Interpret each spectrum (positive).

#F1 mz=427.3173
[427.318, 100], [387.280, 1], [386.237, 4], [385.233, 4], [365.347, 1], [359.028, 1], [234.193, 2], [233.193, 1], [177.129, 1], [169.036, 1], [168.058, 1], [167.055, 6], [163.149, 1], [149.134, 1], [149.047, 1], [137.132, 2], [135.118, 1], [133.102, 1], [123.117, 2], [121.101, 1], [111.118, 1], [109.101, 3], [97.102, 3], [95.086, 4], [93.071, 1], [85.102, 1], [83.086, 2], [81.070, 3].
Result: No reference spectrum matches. No confident formula. Low-mass fragments fit 163.149 C12H19+, 137.132 C10H17+, 133.102 C10H13+, 121.101 C9H13+, 109.101 C8H13+, 97.102 C7H13+, 95.086 C7H11+, 83.086 C6H11+, 81.070 C6H9+. RT = 8.5 min

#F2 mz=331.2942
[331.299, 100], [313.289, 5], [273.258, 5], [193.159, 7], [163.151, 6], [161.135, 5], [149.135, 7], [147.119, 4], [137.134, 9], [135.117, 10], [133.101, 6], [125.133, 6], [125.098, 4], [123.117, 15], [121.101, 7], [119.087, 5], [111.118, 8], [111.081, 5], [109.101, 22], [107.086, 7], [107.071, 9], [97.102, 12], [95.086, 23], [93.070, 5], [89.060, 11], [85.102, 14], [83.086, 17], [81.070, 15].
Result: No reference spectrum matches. Ranked ion formulas (unconfirmed): C18H39N2O3+ (75% of fragment height). Low-mass fragments fit 125.133 C9H17+, 121.101 C9H13+, 111.081 C7H11O+, 109.101 C8H13+, 107.086 C8H11+, 107.071 C4H11O3+, 97.102 C7H13+, 95.086 C7H11+, 93.070 C7H9+, 89.060 C4H9O2+, 85.102 C6H13+, 83.086 C6H11+, 81.070 C6H9+. Often a marker: 89.060 (polyethylene glycol unit); isomers are possible. RT = 8.8 min

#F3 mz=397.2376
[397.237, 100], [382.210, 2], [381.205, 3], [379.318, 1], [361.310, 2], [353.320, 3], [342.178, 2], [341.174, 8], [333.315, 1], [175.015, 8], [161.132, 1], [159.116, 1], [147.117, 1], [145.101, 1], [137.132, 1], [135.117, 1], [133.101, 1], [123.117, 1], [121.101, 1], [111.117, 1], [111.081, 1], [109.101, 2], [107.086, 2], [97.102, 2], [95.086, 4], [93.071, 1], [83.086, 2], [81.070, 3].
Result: Ion formula probably C25H33O4+. RT = 8.7 min.
Peak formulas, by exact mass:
  397.237 C25H33O4+ (precursor)
  381.205 C24H29O4+ loss of CH4
  341.174 C21H25O4+ loss of C4H8
  161.132 C12H17+
  159.116 C12H15+
  147.117 C11H15+
  145.101 C11H13+
  137.132 C10H17+
  135.117 C10H15+
  133.101 C10H13+
  121.101 C9H13+
  111.117 C8H15+
  111.081 C7H11O+
  109.101 C8H13+
  107.086 C8H11+
  97.102 C7H13+
  95.086 C7H11+
  83.086 C6H11+
  81.070 C6H9+

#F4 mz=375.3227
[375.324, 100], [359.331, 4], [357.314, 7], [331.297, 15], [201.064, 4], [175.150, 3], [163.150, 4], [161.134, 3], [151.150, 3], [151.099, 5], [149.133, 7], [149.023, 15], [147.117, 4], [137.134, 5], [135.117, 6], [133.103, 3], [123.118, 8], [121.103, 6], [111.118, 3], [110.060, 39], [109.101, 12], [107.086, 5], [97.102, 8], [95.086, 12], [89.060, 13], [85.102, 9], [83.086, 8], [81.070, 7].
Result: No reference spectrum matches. No confident formula. Low-mass fragments fit 149.133 C11H17+, 147.117 C11H15+, 135.117 C10H15+, 110.060 C6H8NO+, 109.101 C8H13+, 107.086 C8H11+, 97.102 C7H13+, 95.086 C7H11+, 89.060 C4H9O2+, 85.102 C6H13+, 83.086 C6H11+, 81.070 C6H9+. Often a marker: 89.060 (polyethylene glycol unit); isomers are possible. RT = 8.7 min

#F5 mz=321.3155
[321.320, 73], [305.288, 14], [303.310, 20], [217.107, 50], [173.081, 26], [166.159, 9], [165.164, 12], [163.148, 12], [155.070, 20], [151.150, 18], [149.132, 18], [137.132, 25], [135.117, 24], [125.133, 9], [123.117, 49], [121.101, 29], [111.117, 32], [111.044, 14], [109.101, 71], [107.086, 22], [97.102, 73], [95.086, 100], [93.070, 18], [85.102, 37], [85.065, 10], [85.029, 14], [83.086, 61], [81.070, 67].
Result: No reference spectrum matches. Ranked ion formulas (unconfirmed): C22H41O+ (76% of fragment height). Under C22H41O+: assigned ions: 165.164 C12H21+, 163.148 C12H19+, 149.132 C11H17+, 137.132 C10H17+, 135.117 C10H15+, 125.133 C9H17+, 121.101 C9H13+, 111.117 C8H15+, 109.101 C8H13+, 107.086 C8H11+, 97.102 C7H13+, 95.086 C7H11+, 93.070 C7H9+, 85.102 C6H13+, 85.065 C5H9O+, 83.086 C6H11+, 81.070 C6H9+. RT = 8.8 min

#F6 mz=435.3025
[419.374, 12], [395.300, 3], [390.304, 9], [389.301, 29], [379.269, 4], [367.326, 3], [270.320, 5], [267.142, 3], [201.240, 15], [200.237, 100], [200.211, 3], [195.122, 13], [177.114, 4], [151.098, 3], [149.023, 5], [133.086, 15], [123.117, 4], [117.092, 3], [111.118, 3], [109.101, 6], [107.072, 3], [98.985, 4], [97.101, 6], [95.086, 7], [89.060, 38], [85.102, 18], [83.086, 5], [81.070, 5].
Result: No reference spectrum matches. No confident formula. Low-mass fragments fit 133.086 C6H13O3+, 109.101 C8H13+, 97.101 C7H13+, 95.086 C7H11+, 89.060 C4H9O2+, 85.102 C6H13+, 81.070 C6H9+. Often a marker: 133.086 (polyethylene glycol unit), 89.060 (polyethylene glycol unit); isomers are possible. RT = 8.6 min

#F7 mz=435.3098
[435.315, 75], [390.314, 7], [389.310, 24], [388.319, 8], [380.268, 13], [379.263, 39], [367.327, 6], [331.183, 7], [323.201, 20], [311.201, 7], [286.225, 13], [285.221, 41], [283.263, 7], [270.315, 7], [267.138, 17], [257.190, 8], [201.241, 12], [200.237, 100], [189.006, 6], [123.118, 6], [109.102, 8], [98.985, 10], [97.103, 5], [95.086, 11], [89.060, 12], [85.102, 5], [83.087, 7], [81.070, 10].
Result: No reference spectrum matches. No confident formula. Low-mass fragments fit 109.102 C8H13+, 95.086 C7H11+, 89.060 C4H9O2+, 81.070 C6H9+. RT = 8.8 min

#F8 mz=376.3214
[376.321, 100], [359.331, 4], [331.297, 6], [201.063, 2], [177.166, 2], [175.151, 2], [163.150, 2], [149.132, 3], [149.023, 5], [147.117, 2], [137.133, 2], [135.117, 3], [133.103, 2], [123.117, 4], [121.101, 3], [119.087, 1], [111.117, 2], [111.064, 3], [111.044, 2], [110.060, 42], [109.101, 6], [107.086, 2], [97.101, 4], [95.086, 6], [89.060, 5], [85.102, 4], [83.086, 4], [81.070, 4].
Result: Likely formula C24H41NO2 ([M+H]+, ion C24H42NO2+). This scan alone may not settle the call. RT = 8.7 min.
Possible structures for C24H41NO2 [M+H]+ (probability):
  19% N-(4-Hydroxyphenyl)stearamide, CCCCCCCCCCCCCCCCCC(=O)Nc1ccc(O)cc1
  10% (4-aminophenyl) octadecanoate, CCCCCCCCCCCCCCCCCC(=O)Oc1ccc(N)cc1
  4% N-(2-hydroxyphenyl)octadecanamide, CCCCCCCCCCCCCCCCCC(=O)Nc1ccccc1O
  67% none of these
Peak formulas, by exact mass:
  376.321 C24H42NO2+ (precursor)
  149.132 C11H17+
  147.117 C11H15+
  137.133 C10H17+
  135.117 C10H15+
  121.101 C9H13+
  111.117 C8H15+
  111.044 C6H7O2+
  110.060 C6H8NO+
  109.101 C8H13+
  107.086 C8H11+
  97.101 C7H13+
  95.086 C7H11+
  85.102 C6H13+
  83.086 C6H11+
  81.070 C6H9+

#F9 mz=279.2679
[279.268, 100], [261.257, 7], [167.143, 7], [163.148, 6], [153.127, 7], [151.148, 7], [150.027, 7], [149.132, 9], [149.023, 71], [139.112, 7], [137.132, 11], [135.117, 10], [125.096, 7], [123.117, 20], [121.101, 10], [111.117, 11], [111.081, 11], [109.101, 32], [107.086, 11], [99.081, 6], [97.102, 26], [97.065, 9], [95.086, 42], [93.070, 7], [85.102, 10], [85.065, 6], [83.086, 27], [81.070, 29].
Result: The ion is C19H35O+. RT = 8.5 min.
Peak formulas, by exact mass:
  279.268 C19H35O+ (precursor)
  261.257 C19H33+ loss of H2O
  167.143 C11H19O+
  163.148 C12H19+
  153.127 C10H17O+
  151.148 C11H19+
  149.132 C11H17+
  139.112 C9H15O+
  137.132 C10H17+
  135.117 C10H15+
  125.096 C8H13O+
  121.101 C9H13+
  111.117 C8H15+
  111.081 C7H11O+
  109.101 C8H13+
  107.086 C8H11+
  99.081 C6H11O+
  97.102 C7H13+
  97.065 C6H9O+
  95.086 C7H11+
  93.070 C7H9+
  85.102 C6H13+
  85.065 C5H9O+
  83.086 C6H11+
  81.070 C6H9+

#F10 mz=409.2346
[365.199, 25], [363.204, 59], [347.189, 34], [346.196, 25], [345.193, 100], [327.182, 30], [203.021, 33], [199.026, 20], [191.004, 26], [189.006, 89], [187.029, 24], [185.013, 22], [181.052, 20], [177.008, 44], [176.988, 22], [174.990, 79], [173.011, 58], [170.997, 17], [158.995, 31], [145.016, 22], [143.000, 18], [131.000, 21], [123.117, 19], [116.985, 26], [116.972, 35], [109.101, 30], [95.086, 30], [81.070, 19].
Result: Probably not a sample metabolite as such: calcium adduct ion, CaC18H38N2O4Na+. RT = 8.6 min

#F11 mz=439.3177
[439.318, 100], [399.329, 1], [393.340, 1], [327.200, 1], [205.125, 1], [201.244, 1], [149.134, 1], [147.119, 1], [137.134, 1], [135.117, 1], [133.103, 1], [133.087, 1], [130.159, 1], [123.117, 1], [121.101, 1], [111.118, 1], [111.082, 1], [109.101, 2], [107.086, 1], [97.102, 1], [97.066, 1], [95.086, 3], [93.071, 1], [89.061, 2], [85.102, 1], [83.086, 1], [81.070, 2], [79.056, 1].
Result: Ion formula probably C27H44NaO3+. RT = 8.6 min.
Possible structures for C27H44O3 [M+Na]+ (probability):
  25% Calcitriol, C=C1C(=CC=C2CCCC3(C)C2CCC3C(C)CCCC(C)(C)O)CC(O)CC1O
  14% Secalciferol, C=C1CCC(O)CC1=CC=C1CCCC2(C)C1CCC2C(C)CCC(O)C(C)(C)O
  7% 3beta,26-dihydroxycholest-5-en-7-one, CC(CO)CCCC(C)C1CCC2C3C(=O)C=C4CC(O)CCC4(C)C3CCC12C
  54% none of these
Peak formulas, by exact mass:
  439.318 C27H44NaO3+ (precursor)
  135.117 C10H15+
  121.101 C9H13+
  111.118 C8H15+
  109.101 C8H13+
  107.086 C8H11+
  95.086 C7H11+
  85.102 C6H13+
  83.086 C6H11+
  81.070 C6H9+

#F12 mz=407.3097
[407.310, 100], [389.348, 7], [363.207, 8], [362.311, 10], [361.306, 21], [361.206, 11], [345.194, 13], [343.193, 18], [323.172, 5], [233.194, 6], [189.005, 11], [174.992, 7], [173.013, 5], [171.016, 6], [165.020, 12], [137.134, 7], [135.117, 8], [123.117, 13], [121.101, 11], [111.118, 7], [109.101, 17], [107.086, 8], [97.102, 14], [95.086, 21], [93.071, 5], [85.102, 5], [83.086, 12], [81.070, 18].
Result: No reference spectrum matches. No confident formula. Low-mass fragments fit 135.117 C10H15+, 121.101 C9H13+, 109.101 C8H13+, 107.086 C8H11+, 97.102 C7H13+, 95.086 C7H11+, 83.086 C6H11+, 81.070 C6H9+. RT = 8.7 min

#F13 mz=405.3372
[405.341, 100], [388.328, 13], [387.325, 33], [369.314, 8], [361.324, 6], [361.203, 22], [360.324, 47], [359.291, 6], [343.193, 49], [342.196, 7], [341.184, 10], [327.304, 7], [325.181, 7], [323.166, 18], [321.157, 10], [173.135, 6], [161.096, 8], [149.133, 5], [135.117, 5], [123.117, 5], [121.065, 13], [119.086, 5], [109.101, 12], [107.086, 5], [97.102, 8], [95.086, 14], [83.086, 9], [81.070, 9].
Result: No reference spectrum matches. No confident formula. Low-mass fragments fit 149.133 C11H17+, 135.117 C10H15+, 121.065 C8H9O+, 119.086 C9H11+, 109.101 C8H13+, 107.086 C8H11+, 97.102 C7H13+, 95.086 C7H11+, 83.086 C6H11+, 81.070 C6H9+. RT = 8.5 min

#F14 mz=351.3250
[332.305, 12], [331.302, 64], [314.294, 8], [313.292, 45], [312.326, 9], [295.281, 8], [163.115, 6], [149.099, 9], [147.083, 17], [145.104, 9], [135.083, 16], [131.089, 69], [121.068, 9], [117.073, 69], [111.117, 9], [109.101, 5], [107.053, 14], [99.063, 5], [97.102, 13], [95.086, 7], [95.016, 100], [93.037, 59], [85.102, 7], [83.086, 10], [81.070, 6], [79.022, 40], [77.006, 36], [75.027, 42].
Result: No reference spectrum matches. No confident formula. Low-mass fragments fit 111.117 C8H15+, 109.101 C8H13+, 97.102 C7H13+, 95.086 C7H11+, 85.102 C6H13+, 83.086 C6H11+, 81.070 C6H9+. RT = 8.9 min

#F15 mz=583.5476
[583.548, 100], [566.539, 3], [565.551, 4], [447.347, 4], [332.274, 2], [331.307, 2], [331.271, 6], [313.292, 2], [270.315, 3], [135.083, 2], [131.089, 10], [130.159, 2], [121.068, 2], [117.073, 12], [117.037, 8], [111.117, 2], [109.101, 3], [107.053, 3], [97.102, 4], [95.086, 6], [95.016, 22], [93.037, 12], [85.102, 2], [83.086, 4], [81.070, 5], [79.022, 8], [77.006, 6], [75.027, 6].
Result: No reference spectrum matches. Ranked ion formulas (unconfirmed): C37H75O2S+ (80% of fragment height). The first would be C37H74O2S as [M+H]+. Under C37H75O2S+: peaks explained: 313.292 C20H41S+, 135.083 C6H15OS+, 131.089 C7H15S+, 121.068 C5H13OS+, 117.073 C6H13S+, 117.037 C5H9OS+, 111.117 C8H15+, 109.101 C8H13+, 107.053 C4H11OS+, 97.102 C7H13+, 95.086 C7H11+, 95.016 C2H7O2S+, 93.037 C3H9OS+, 85.102 C6H13+, 83.086 C6H11+, 81.070 C6H9+, 79.022 C2H7OS+, 77.006 C2H5OS+, 75.027 C3H7S+. RT = 8.5 min

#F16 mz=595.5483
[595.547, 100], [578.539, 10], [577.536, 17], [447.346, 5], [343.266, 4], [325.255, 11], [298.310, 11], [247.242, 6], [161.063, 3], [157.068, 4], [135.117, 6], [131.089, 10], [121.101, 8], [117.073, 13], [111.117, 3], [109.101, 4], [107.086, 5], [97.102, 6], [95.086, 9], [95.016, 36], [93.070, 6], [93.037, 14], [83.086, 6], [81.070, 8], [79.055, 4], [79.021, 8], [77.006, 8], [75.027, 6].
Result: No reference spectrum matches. No confident formula. Low-mass fragments fit 135.117 C10H15+, 121.101 C9H13+, 111.117 C8H15+, 109.101 C8H13+, 107.086 C8H11+, 97.102 C7H13+, 95.086 C7H11+, 93.070 C7H9+, 83.086 C6H11+, 81.070 C6H9+, 79.055 C6H7+. RT = 8.6 min

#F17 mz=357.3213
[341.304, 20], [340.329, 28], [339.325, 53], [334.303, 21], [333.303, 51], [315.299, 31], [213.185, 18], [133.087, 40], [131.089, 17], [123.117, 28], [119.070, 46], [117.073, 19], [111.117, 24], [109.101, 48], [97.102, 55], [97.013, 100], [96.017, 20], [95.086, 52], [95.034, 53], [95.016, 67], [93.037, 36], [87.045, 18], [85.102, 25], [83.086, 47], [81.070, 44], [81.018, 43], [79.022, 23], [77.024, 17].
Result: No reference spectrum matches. No confident formula. Low-mass fragments fit 119.070 C5H11O3+, 111.117 C8H15+, 109.101 C8H13+, 97.102 C7H13+, 95.086 C7H11+, 87.045 C4H7O2+, 85.102 C6H13+, 83.086 C6H11+, 81.070 C6H9+, 77.024 C2H5O3+. RT = 8.8 min

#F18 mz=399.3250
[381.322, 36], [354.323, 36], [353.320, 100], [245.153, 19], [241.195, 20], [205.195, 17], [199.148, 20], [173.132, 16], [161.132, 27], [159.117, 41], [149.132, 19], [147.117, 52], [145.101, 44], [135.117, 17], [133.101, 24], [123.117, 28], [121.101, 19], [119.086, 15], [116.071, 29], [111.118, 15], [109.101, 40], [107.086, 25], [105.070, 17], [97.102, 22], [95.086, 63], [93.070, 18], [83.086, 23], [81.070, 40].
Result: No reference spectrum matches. No confident formula. Precursor loses CH2O2 to 353.320. Low-mass fragments fit 173.132 C13H17+, 161.132 C12H17+, 159.117 C12H15+, 149.132 C11H17+, 147.117 C11H15+, 145.101 C11H13+, 135.117 C10H15+, 133.101 C10H13+, 121.101 C9H13+, 119.086 C9H11+, 116.071 C5H10NO2+, 109.101 C8H13+, 107.086 C8H11+, 105.070 C8H9+, 97.102 C7H13+, 95.086 C7H11+, 93.070 C7H9+, 83.086 C6H11+, 81.070 C6H9+. RT = 8.6 min

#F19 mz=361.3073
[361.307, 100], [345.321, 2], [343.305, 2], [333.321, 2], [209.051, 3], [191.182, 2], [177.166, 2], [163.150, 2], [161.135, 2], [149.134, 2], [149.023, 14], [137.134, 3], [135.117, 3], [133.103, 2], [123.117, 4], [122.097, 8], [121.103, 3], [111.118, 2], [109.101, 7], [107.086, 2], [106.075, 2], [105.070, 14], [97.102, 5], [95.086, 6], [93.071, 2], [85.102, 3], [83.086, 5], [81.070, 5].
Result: The ion is C22H42NaO2+. Another ion of the same compound would help confirm this. RT = 8.8 min

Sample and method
MS platform: Q Exactive
Preparation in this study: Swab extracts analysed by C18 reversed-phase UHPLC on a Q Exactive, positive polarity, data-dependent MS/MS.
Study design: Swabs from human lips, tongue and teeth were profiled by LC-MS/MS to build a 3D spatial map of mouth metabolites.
Run type: standard
Method: C18 RP-UHPLC, Q Exactive, positive mode
Project: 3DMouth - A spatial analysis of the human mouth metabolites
